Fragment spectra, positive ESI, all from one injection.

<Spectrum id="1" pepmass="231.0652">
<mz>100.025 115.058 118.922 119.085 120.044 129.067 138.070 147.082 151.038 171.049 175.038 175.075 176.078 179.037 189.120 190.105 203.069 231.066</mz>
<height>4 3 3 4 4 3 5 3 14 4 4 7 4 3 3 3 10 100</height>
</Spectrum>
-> Best ion formula, uncertain: C13H11O4+. Observed at 232 s.

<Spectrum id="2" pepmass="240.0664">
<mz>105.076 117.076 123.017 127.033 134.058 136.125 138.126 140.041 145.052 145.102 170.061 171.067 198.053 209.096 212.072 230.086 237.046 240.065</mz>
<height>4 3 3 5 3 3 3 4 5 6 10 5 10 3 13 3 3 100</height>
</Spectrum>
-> Best ion formula, uncertain: C14H10NO3+. A better scan would help confirm this. Observed at 236 s.

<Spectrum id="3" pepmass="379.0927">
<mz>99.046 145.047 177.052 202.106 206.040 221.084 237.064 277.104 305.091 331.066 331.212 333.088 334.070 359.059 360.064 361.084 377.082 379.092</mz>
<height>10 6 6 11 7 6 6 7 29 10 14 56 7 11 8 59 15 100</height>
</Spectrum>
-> Best ion formula, uncertain: C20H15N2O6+. Observed at 238 s.

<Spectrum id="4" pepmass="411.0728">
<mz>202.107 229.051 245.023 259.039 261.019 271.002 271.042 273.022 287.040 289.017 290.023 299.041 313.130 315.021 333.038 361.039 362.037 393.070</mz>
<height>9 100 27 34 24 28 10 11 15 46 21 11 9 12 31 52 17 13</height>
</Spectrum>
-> [M+H]+ of C18H18O9S; a weak lead is COC(=O)C1(O)c2c(oc3cc(C)cc(O)c3c2=O)CC1SCC(O)C(=O)O or something close to it. Likely class: Benzopyrans. Observed at 239 s.
Fragment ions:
  361.039 C17H13O7S+ (CH6O2 lost)
  299.041 C12H11O9+ (C6H8S lost)
  289.017 C14H9O5S+ (C4H10O4 lost)
  273.022 C14H9O4S+ (C4H10O5 lost)
  271.042 C15H11O3S+ (C3H8O6 lost)
  229.051 C13H9O4+ (C5H10O5S lost)
Structure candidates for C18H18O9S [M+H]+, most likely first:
  0.21 COC(=O)C1(O)c2c(oc3cc(C)cc(O)c3c2=O)CC1SCC(O)C(=O)O
  0.79 not listed

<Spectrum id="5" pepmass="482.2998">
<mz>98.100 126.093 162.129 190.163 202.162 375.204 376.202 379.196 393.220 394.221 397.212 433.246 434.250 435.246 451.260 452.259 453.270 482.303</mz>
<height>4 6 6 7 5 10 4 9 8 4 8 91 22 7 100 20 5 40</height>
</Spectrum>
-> Precursor loses CH5N to 451.260. Fragments with one fitting formula: 162.129 C11H16N+. Observed at 240 s.

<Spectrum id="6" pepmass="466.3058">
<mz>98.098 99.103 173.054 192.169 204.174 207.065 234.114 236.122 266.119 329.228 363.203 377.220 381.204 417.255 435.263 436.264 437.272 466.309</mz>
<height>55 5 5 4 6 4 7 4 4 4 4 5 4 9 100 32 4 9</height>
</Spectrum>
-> C28H40N3O3+; most likely C28H39N3O3 as [M+H]+. No structure assigned. Observed at 240 s.
Fragment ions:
  466.309 C28H40N3O3+ precursor
  435.263 C27H35N2O3+ (CH5N lost)
  417.255 C27H33N2O2+ (CH7NO lost)
  329.228 C25H29+ (C3H11N3O3 lost)
  234.114 C13H16NO3+
  204.174 C14H22N+
Structure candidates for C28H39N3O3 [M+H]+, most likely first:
  0.51 Deoxycitrinadin B, CNC12CN3C(C)CCCC3CC1C(C)(C)C1(C2)C(=O)Nc2c(C(=O)C3OC3(C)C)cccc21
  0.04 CNC12CN3C(C)CC(O)CC3CC1(O)C(C)(C)C1(C2)C(=O)Nc2c(C#CC(C)C)cccc21
  0.45 not listed

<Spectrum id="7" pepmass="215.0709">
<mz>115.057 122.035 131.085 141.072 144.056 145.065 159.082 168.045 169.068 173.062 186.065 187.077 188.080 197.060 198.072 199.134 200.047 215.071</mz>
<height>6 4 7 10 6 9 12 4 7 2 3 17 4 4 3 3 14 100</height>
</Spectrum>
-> Ion formula C13H11O3+; adduct and structure open. A better scan would help confirm this. Observed at 242 s.
Fragment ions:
  215.071 C13H11O3+ precursor
  200.047 C12H8O3+•
  197.060 C13H9O2+ (H2O lost)
  187.077 C12H11O2+ (CO lost)
  159.082 C11H11O+ (C2O2 lost)
  145.065 C10H9O+ (C3H2O2 lost)
  144.056 C10H8O+•
  131.085 C10H11+ (C3O3 lost)
Structure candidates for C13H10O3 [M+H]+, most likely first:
  0.06 4,5'-Dimethylangelicin, Cc1cc2c(ccc3c(C)cc(=O)oc32)o1
  0.04 4,4'-Dimethylangelicin, Cc1cc(=O)oc2c1ccc1occ(C)c12
  0.03 1,7-dimethylpyrano[3,4-b][1]benzofuran-3-one, Cc1ccc2c(c1)oc1c(C)oc(=O)cc12
  0.03 10-methyl-8H-pyrano[3,2-g]chromen-2-one, Cc1c2c(cc3ccc(=O)oc13)C=CCO2
  0.84 not listed

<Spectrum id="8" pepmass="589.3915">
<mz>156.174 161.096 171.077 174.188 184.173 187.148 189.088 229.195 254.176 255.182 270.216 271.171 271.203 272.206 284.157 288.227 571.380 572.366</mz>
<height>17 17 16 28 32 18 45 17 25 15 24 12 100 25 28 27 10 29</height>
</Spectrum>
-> C27H53N6O8+; most likely C27H52N6O8 as [M+H]+. No structure assigned. Observed at 251 s.
Fragment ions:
  572.366 C27H50N5O8+ (NH3 lost)
  571.380 C27H51N6O7+ (H2O lost)
  284.157 C8H22N5O6+
  271.203 C14H27N2O3+
  271.171 C18H23O2+
  255.182 C12H23N4O2+
  254.176 C14H24NO3+
  229.195 C17H25+
  187.148 C14H19+
  171.077 C7H11N2O3+
  161.096 C11H13O+

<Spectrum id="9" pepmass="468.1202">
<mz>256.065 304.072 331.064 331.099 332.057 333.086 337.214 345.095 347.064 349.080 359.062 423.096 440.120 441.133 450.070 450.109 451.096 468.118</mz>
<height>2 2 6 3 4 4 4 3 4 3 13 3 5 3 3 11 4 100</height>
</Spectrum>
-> Tentative formulas, best first: C21H21F3N3O4S+ (score 0.17, explains 76%); C20H20F2N3O8+ (score 0.14, explains 76%). Precursor loses NH3 to 451.096, H2O to 450.109. Observed at 251 s.

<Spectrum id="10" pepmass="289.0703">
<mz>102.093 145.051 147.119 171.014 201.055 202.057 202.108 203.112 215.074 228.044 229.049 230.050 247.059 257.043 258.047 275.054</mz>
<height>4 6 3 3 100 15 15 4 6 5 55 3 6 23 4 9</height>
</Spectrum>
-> Ion formula C15H13O6+; adduct and structure open. A better scan would help confirm this. Observed at 252 s.
Fragment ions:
  229.049 C13H9O4+ (C2H4O2 lost)
  201.055 C12H9O3+ (C3H4O3 lost)

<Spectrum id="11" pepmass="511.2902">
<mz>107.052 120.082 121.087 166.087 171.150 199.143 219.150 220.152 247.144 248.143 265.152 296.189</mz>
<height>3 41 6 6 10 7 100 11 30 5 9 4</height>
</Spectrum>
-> [M+H]+ of C28H38N4O5; a weak lead is Bilaid A, CC(C)C(NC(=O)C(N)Cc1ccccc1)C(=O)NC(C(=O)NC(Cc1ccccc1)C(=O)O)C(C)C or something close to it. Observed at 262 s.
Fragment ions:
  265.152 C9H21N4O5+
  248.143 C18H18N+
  247.144 C14H19N2O2+
  219.150 C13H19N2O+
  199.143 C10H19N2O2+
  171.150 C9H19N2O+
  166.087 C9H12NO2+
  120.082 C8H10N+
Structure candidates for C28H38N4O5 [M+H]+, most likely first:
  0.68 Bilaid A, CC(C)C(NC(=O)C(N)Cc1ccccc1)C(=O)NC(C(=O)NC(Cc1ccccc1)C(=O)O)C(C)C
  0.32 not listed

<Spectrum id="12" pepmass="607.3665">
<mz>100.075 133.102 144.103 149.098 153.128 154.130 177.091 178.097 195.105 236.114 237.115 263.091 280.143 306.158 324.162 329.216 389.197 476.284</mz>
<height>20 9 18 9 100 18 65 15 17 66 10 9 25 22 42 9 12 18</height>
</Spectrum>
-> Fragments with one fitting formula: 153.128 C10H17O+, 144.103 C7H14NO2+, 133.102 C10H13+. Observed at 272 s.

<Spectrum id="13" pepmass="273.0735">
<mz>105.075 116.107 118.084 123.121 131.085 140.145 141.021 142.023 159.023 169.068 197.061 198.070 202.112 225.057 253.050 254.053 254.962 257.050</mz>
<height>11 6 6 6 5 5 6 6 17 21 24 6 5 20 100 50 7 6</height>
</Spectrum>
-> Ion formula C13H14NaO5+; adduct and structure open. This ion alone may not settle the call. Much of the strong signal is not assigned to this ion. Observed at 274 s.

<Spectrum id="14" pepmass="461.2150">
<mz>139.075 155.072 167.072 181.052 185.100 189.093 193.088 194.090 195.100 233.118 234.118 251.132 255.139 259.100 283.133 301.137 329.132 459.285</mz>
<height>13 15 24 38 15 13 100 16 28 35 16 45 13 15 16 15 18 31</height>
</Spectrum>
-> Best ion formula, uncertain: C25H33O8+. Much of the strong signal is not assigned to this ion. Observed at 285 s.

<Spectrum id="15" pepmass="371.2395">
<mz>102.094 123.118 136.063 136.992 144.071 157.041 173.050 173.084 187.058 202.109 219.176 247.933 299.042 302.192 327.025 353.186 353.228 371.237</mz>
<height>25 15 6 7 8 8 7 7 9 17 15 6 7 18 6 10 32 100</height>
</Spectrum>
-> Fragments with one fitting formula: 123.118 C9H15+. Observed at 290 s.

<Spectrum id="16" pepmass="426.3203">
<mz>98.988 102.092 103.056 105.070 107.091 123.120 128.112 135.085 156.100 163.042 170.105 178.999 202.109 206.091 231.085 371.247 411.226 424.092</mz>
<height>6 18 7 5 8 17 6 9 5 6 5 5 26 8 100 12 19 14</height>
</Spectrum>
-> Fragments with one fitting formula: 105.070 C8H9+. Observed at 294 s.

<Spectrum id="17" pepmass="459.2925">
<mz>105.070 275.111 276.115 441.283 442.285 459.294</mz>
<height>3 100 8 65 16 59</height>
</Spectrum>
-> C22H44NaO8+; most likely C22H44O8 as [M+Na]+. No structure assigned. Observed at 295 s.
Fragment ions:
  459.294 C22H44NaO8+ precursor
  441.283 C22H42NaO7+ (H2O lost)
  275.111 C10H20NaO7+ (C12H24O lost)

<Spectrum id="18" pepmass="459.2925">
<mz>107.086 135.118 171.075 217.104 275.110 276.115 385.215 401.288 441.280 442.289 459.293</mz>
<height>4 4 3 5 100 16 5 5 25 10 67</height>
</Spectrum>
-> C22H44NaO8+; most likely C22H44O8 as [M+Na]+. No structure assigned. Observed at 320 s.
Fragment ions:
  459.293 C22H44NaO8+ precursor
  401.288 C20H42NaO6+ (C2H2O2 lost)
  275.110 C10H20NaO7+ (C12H24O lost)
  217.104 C8H18NaO5+

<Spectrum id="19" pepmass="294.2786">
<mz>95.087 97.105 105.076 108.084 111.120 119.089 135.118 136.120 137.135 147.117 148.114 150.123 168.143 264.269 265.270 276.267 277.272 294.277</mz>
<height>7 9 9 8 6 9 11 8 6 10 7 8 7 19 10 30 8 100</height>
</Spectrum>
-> Precursor loses CH2O to 264.269. Fragments with one fitting formula: 135.118 C10H15+, 95.087 C7H11+. Observed at 338 s.

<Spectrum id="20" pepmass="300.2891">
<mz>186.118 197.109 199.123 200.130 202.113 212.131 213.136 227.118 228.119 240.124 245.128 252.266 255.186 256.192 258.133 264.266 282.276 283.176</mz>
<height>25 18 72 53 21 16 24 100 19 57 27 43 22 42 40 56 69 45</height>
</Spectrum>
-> Best ion formula, uncertain: C18H38NO2+. Much of the strong signal is not assigned to this ion. Observed at 342 s.

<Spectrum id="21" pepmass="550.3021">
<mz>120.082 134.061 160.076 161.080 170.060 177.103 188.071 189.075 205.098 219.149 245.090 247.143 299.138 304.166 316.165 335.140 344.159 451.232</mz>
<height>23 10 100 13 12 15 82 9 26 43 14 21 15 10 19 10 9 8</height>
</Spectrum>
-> C30H40N5O5+; most likely C30H39N5O5 as [M+H]+. No structure assigned. Observed at 348 s.
Fragment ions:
  344.159 C18H22N3O4+
  335.140 C20H19N2O3+
  316.165 C17H22N3O3+
  304.166 C16H22N3O3+
  245.090 C8H13N4O5+
  219.149 C13H19N2O+
  205.098 C11H13N2O2+
  188.071 C11H10NO2+
  177.103 C10H13N2O+
  170.060 C11H8NO+
  160.076 C10H10NO+
  134.061 C8H8NO+
  120.082 C8H10N+

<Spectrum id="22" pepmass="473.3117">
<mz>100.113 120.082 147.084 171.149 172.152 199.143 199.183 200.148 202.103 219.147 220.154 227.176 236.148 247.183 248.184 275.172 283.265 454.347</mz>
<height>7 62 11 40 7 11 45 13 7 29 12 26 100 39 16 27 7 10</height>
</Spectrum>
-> Fragments with one fitting formula: 120.082 C8H10N+, 100.113 C6H14N+. Commonly read as 120.082 (phenylalanine immonium), though other structures fit. Observed at 353 s.

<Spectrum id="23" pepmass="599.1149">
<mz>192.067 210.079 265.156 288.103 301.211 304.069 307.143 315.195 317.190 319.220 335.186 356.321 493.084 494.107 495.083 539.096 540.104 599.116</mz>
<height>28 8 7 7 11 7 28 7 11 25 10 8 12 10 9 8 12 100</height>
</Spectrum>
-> Best ion formula, uncertain: C30H24NaO12+. A better scan would help confirm this. Observed at 366 s.

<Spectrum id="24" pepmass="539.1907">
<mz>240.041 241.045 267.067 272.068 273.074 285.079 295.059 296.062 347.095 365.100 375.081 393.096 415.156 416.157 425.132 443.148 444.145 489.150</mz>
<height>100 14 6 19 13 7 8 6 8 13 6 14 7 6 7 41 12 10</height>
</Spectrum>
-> C29H31O10+; most likely C29H30O10 as [M+H]+. No structure assigned. Observed at 368 s.
Fragment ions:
  444.145 C23H24O9+•
  443.148 C27H23O6+ (C2H8O4 lost)
  415.156 C26H23O5+ (C3H8O5 lost)
  393.096 C22H17O7+ (C7H14O3 lost)
  272.068 C15H12O5+•
  267.067 C16H11O4+
  240.041 C14H8O4+•
Structure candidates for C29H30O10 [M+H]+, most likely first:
  0.16 Bisorbicillchaetone A, CC=CCCC(=O)C1=C(O)C2(C)C(=O)C(C)(O)C1C1C2c2oc3cc(C)cc(O)c3c(=O)c2C1(O)C(=O)OC
  0.84 not listed

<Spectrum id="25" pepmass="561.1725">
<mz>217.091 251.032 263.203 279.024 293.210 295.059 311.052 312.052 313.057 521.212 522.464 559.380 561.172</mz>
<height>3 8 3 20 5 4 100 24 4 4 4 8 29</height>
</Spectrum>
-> Best ion formula, uncertain: C29H30NaO10+. Observed at 369 s.
Fragment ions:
  561.172 C29H30NaO10+ precursor
  311.052 C15H12NaO6+
  251.032 C13H8NaO4+

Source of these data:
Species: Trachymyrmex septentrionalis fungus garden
Mass spectrometer: maXis
Study design: Fungus garden of the leafcutter-like ant Trachymyrmex septentrionalis was deconstructed into fungus garden samples, corn flour substrate, ant trash and ants. Extracts were profiled by LC-MS/MS to map the chemistry of each component.
Material: ant trash material
Method: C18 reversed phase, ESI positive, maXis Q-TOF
Extract: dichloromethane:methanol 2:1
Dataset: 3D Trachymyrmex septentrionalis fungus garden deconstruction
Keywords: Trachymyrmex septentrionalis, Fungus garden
